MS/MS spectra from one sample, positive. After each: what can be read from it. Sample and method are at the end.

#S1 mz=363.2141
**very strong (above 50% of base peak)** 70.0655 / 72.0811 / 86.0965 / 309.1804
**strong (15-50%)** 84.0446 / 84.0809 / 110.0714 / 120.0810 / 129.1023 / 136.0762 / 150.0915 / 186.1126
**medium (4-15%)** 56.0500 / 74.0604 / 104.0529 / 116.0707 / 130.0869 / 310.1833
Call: Ion C16H31N2O7+, likely [M+H]+ of C16H30N2O7; structure open. A better scan would help confirm this. Confidence 0.84. tR 1.6 min.
Peak assignments: 309.1804: C16H25N2O4+; 186.1126: C9H16NO3+; 150.0915: C9H12NO+; 136.0762: C8H10NO+; 130.0869: C6H12NO2+; 129.1023: C6H13N2O+; 120.0810: C8H10N+; 116.0707: C5H10NO2+; 86.0965: C5H12N+; 84.0809: C5H10N+; 84.0446: C4H6NO+; 74.0604: C3H8NO+; 72.0811: C4H10N+; 70.0655: C4H8N+; 56.0500: C3H6N+

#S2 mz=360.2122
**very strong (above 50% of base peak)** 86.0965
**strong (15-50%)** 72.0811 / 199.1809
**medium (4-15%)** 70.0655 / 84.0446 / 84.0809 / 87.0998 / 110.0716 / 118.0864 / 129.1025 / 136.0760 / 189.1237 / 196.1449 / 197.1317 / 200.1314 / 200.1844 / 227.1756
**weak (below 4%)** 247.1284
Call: Ion C16H30N3O6+, likely [M+H]+ of C16H29N3O6; structure open. A better scan would help confirm this. Confidence 0.88. tR 1.6 min.
Peak assignments: 227.1756: C12H23N2O2+; 199.1809: C11H23N2O+; 197.1317: C15H17+; 196.1449: C10H18N3O+; 189.1237: C8H17N2O3+; 136.0760: C8H10NO+; 129.1025: C6H13N2O+; 118.0864: C5H12NO2+; 110.0716: C5H8N3+; 86.0965: C5H12N+; 84.0809: C5H10N+; 84.0446: C4H6NO+; 72.0811: C4H10N+; 70.0655: C4H8N+

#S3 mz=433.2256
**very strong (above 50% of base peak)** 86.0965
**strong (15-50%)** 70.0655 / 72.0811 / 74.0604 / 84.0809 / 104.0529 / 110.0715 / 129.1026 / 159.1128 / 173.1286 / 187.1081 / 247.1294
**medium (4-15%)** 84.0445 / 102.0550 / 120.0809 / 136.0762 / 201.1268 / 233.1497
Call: Ion C18H33N4O8+, likely [M+H]+ of C18H32N4O8; structure open. A better scan would help confirm this. Confidence 0.77. tR 1.5 min.
Peak assignments: 247.1294: C10H19N2O5+; 233.1497: C10H21N2O4+; 201.1268: C14H17O+; 187.1081: C8H15N2O3+; 173.1286: C8H17N2O2+; 159.1128: C7H15N2O2+; 136.0762: C8H10NO+; 129.1026: C6H13N2O+; 120.0809: C8H10N+; 110.0715: C5H8N3+; 102.0550: C4H8NO2+; 86.0965: C5H12N+; 84.0809: C5H10N+; 84.0445: C4H6NO+; 74.0604: C3H8NO+; 72.0811: C4H10N+; 70.0655: C4H8N+

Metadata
Organism or sample type: Mus musculus
Instrument: Q-Exactive
Preparation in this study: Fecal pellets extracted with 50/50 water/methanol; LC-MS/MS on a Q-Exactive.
This injection: latitude and longitude as deposited: 32.84 N, 117.26 W; treatment: intermittent hypoxia (IHH); genotype: LDLR knockout; medium: high-fat diet; material: feces; setting: In chamber; time: collection 1; cage: 1; dose: 8 weeks; extract: 50/50 water/methanol
Study: Mouse Fecal Metabolites
MassIVE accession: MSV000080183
